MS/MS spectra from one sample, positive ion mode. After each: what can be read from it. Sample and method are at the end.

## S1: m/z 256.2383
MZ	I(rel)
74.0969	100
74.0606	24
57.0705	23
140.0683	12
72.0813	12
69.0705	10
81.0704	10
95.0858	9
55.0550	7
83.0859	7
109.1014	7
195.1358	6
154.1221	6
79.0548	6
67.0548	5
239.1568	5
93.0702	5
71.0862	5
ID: By mass alone: 109.1014 C8H13+, 95.0858 C7H11+, 83.0859 C6H11+, 81.0704 C6H9+, 74.0969 C4H12N+, 74.0606 C3H8NO+, 72.0813 C4H10N+, 69.0705 C5H9+, 67.0548 C5H7+, 57.0705 C4H9+, 55.0550 C4H7+. Candidate ion formulas, none certain: C14H30N3O+ 0.39. Elutes at 2.6 min.

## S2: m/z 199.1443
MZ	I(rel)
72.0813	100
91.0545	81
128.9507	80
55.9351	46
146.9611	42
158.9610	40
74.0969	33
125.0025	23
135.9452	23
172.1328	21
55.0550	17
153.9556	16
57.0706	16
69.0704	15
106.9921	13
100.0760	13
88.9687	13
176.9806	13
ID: Best ion formula, uncertain: C10H19N2O2+. Much of the strong signal is not assigned to this ion. Elutes at 2.4 min.

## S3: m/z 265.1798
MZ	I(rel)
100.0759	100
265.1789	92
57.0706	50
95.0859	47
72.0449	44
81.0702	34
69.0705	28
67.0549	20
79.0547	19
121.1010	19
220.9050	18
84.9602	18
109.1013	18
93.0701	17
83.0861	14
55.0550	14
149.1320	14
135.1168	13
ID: Best ion formula, uncertain: C16H25O3+. This spectrum alone may not be enough to confirm it. Confidence 0.69. Elutes at 1.3 min.
Assigned peaks: 55.0550 C4H7+ | 57.0706 C4H9+ | 67.0549 C5H7+ | 69.0705 C5H9+ | 79.0547 C6H7+ | 81.0702 C6H9+ | 83.0861 C6H11+ | 93.0701 C7H9+ | 95.0859 C7H11+ | 109.1013 C8H13+ | 121.1010 C9H13+ | 135.1168 C10H15+ | 149.1320 C11H17+ | 265.1789 C16H25O3+ precursor

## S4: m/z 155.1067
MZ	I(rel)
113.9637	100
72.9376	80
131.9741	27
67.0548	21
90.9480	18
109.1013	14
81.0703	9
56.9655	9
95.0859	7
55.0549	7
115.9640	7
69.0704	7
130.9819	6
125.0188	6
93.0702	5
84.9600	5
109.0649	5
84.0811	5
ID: C9H15O2+; most likely C9H14O2 as [M+H]+. No structure assigned. Much of the strong signal is not assigned to this ion. Elutes at 1.1 min.

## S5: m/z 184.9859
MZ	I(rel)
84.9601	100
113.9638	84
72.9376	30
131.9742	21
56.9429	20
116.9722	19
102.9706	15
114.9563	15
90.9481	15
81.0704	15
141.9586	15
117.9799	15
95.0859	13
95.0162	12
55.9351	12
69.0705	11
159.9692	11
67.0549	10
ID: Likely inorganic or metal-containing ion. Confidence 0.80. Elutes at 2.2 min.

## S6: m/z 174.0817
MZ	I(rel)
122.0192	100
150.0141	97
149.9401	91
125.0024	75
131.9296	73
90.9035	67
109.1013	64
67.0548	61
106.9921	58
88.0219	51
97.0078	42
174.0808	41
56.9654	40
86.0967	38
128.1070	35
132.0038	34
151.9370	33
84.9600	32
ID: By mass alone: 109.1013 C8H13+, 67.0548 C5H7+. Elutes at 1.1 min.

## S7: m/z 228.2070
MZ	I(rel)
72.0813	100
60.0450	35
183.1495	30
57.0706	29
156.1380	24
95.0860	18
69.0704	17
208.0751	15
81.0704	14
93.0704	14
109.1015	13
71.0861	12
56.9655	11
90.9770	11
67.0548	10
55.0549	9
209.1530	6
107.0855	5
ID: Best ion formula, uncertain: C12H26N3O+. This spectrum alone may not be enough to confirm it. Confidence 0.80. Elutes at 2.5 min.
Assigned peaks: 55.0549 C4H7+ | 57.0706 C4H9+ | 60.0450 C2H6NO+ | 67.0548 C5H7+ | 69.0704 C5H9+ | 71.0861 C5H11+ | 72.0813 C4H10N+ | 81.0704 C6H9+ | 93.0704 C7H9+ | 95.0860 C7H11+ | 107.0855 C8H11+ | 109.1015 C8H13+ | 156.1380 C9H18NO+ loss of C3H8N2 | 183.1495 C10H19N2O+ loss of C2H7N

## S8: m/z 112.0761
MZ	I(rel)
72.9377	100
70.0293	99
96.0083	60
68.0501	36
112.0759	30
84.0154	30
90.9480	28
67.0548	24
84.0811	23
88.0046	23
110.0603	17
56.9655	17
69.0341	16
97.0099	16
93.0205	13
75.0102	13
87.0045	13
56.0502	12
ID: Best ion formula, uncertain: C6H10NO+. Possibly formed in the source. Much of the strong signal is not assigned to this ion. Elutes at 1.8 min.

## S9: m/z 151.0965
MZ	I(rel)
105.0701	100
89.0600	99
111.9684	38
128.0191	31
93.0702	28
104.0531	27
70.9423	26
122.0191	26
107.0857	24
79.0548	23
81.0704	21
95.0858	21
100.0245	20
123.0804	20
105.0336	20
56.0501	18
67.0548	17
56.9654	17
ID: Best ion formula, uncertain: C6H15O4+. Much of the strong signal is not assigned to this ion. Elutes at 2.4 min.

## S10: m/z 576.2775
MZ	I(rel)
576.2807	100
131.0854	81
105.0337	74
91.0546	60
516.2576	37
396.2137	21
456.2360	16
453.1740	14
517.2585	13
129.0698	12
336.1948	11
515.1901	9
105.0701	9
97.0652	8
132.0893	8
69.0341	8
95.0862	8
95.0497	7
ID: Mass differences fit C2H4O2 to 516.2576, C6H12O6 to 396.2137. By mass alone: 131.0854 C10H11+, 129.0698 C10H9+, 105.0701 C8H9+, 97.0652 C6H9O+, 95.0862 C7H11+, 95.0497 C6H7O+, 91.0546 C7H7+, 69.0341 C4H5O+. Elutes at 2.9 min.

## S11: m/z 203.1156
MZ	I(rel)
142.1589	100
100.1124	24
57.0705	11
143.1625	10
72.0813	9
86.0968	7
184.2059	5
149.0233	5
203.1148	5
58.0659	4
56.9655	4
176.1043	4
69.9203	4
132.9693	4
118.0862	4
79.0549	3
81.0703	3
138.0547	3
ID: Best ion formula, uncertain: C10H16N2NaO+. This spectrum alone may not be enough to confirm it. Much of the strong signal is not assigned to this ion. Elutes at 2.5 min.

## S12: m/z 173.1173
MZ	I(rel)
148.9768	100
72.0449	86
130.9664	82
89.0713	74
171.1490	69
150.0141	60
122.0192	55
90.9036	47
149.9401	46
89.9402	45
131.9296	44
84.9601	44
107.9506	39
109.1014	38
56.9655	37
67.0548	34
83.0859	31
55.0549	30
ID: Mass differences fit CH2O2 + H2O to 109.1014. By mass alone: 109.1014 C8H13+, 83.0859 C6H11+, 67.0548 C5H7+, 55.0549 C4H7+. Elutes at 1.4 min.

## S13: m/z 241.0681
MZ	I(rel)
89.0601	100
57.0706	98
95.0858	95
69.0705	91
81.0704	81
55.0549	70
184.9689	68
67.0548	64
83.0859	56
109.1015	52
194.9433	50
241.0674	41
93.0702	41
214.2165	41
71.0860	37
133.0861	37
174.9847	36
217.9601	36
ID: Best ion formula, uncertain: C9H14NaO6+. Confidence 0.59. Elutes at 1.0 min.
Assigned peaks: 55.0549 C4H7+ | 57.0706 C4H9+ | 67.0548 C5H7+ | 69.0705 C5H9+ | 71.0860 C5H11+ | 81.0704 C6H9+ | 83.0859 C6H11+ | 89.0601 C4H9O2+ | 93.0702 C7H9+ | 95.0858 C7H11+ | 133.0861 C6H13O3+ | 241.0674 C9H14NaO6+ precursor

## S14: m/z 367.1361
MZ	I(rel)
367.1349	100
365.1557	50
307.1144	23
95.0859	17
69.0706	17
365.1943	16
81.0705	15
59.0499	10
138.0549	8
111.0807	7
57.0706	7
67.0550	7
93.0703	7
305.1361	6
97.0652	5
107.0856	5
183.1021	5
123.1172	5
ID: Best ion formula, uncertain: C16H24NaO8+. Confidence 0.70. Elutes at 2.6 min.
Assigned peaks: 57.0706 C4H9+ | 59.0499 C3H7O+ | 67.0550 C5H7+ | 69.0706 C5H9+ | 81.0705 C6H9+ | 93.0703 C7H9+ | 95.0859 C7H11+ | 97.0652 C6H9O+ | 107.0856 C8H11+ | 111.0807 C7H11O+ | 123.1172 C9H15+ | 183.1021 C10H15O3+ | 305.1361 C15H22NaO5+ loss of CH2O3 | 307.1144 C14H20NaO6+ loss of C2H4O2 | 367.1349 C16H24NaO8+ precursor

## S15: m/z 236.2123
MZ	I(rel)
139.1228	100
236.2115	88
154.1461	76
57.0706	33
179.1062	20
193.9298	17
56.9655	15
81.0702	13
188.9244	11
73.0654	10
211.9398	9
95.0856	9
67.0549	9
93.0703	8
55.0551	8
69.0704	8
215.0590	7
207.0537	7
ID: Best ion formula, uncertain: C14H26N3+. Confidence 0.61. Elutes at 2.4 min.
Assigned peaks: 55.0551 C4H7+ | 57.0706 C4H9+ | 67.0549 C5H7+ | 69.0704 C5H9+ | 81.0702 C6H9+ | 93.0703 C7H9+ | 95.0856 C7H11+ | 139.1228 C8H15N2+ loss of C6H11N | 236.2115 C14H26N3+ precursor

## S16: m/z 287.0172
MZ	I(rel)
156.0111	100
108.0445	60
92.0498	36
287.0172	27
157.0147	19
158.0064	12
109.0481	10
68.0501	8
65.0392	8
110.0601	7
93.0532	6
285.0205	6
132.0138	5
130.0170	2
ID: By mass alone: 110.0601 C6H8NO+, 108.0445 C6H6NO+, 68.0501 C4H6N+, 65.0392 C5H5+. Elutes at 2.4 min.

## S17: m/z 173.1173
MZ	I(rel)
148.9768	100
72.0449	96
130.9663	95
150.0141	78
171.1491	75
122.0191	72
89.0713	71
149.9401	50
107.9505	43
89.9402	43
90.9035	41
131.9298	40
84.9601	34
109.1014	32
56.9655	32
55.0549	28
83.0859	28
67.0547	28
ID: Mass differences fit CH2O2 + H2O to 109.1014. By mass alone: 109.1014 C8H13+, 83.0859 C6H11+, 67.0547 C5H7+, 55.0549 C4H7+. Elutes at 2.0 min.

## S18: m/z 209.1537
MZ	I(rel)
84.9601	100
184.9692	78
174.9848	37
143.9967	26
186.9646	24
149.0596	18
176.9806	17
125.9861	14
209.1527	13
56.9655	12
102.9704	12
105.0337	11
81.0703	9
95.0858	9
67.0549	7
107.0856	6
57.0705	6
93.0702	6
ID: Best ion formula, uncertain: C13H21O2+. Another ion of the same compound would help confirm this. Much of the strong signal is not assigned to this ion. Elutes at 2.2 min.

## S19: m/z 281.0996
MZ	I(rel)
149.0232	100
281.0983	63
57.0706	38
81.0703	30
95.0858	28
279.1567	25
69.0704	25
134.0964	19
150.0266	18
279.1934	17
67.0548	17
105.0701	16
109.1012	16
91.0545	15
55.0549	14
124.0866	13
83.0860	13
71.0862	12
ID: Best ion formula, uncertain: C12H18NaO6+. Confidence 0.67. Elutes at 2.5 min.
Assigned peaks: 55.0549 C4H7+ | 57.0706 C4H9+ | 67.0548 C5H7+ | 69.0704 C5H9+ | 71.0862 C5H11+ | 81.0703 C6H9+ | 83.0860 C6H11+ | 91.0545 C7H7+ | 95.0858 C7H11+ | 105.0701 C8H9+ | 109.1012 C8H13+ | 149.0232 C8H5O3+ | 281.0983 C12H18NaO6+ precursor

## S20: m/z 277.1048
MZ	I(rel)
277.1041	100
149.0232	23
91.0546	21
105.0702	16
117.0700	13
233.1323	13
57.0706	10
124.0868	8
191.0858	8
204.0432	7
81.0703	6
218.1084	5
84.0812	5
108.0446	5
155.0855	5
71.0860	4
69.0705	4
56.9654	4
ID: By mass alone: 124.0868 C6H10N3+, 117.0700 C9H9+, 108.0446 C6H6NO+, 105.0702 C8H9+, 91.0546 C7H7+, 84.0812 C5H10N+, 81.0703 C6H9+, 71.0860 C5H11+, 69.0705 C5H9+, 57.0706 C4H9+. Elutes at 2.5 min.

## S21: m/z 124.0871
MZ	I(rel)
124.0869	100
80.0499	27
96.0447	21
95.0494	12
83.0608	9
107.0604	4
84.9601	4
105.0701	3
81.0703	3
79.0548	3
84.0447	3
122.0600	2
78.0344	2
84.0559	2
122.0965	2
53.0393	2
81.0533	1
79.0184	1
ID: Ion formula C6H10N3+; adduct and structure open. Elutes at 2.8 min.

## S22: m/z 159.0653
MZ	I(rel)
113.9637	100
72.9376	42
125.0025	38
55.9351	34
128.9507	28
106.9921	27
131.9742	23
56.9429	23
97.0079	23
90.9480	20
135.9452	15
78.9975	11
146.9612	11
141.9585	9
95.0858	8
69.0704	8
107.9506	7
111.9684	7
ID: Best ion formula, uncertain: C7H11O4+. Possibly formed in the source. Much of the strong signal is not assigned to this ion. Elutes at 1.5 min.

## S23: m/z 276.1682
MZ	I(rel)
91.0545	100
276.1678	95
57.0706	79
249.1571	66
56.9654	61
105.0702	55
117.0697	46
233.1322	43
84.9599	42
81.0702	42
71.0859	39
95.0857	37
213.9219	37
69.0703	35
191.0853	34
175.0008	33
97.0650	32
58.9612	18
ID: Mass differences fit HCN to 249.1571. By mass alone: 105.0702 C8H9+, 97.0650 C6H9O+, 95.0857 C7H11+, 91.0545 C7H7+, 81.0702 C6H9+, 71.0859 C5H11+, 69.0703 C5H9+, 57.0706 C4H9+. Elutes at 2.5 min.

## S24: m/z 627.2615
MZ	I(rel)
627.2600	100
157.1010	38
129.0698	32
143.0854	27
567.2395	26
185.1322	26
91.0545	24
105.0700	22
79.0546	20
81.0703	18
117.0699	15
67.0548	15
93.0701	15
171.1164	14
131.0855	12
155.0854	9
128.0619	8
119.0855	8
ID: Mass differences fit C2H4O2 to 567.2395. By mass alone: 171.1164 C13H15+, 157.1010 C12H13+, 155.0854 C12H11+, 143.0854 C11H11+, 131.0855 C10H11+, 129.0698 C10H9+, 119.0855 C9H11+, 117.0699 C9H9+, 105.0700 C8H9+, 93.0701 C7H9+, 91.0545 C7H7+, 81.0703 C6H9+, 79.0546 C6H7+, 67.0548 C5H7+. Candidate ion formulas, none certain: C25H43N2O16+ 0.36. Elutes at 2.8 min.

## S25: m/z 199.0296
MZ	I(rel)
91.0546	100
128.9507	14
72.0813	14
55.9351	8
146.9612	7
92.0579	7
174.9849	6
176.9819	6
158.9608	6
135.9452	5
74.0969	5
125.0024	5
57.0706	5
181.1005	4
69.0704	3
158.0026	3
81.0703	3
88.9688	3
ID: No confident match or formula. Elutes at 2.3 min.

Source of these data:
Acquired on: Q Exactive Plus
Run type: blank
Method: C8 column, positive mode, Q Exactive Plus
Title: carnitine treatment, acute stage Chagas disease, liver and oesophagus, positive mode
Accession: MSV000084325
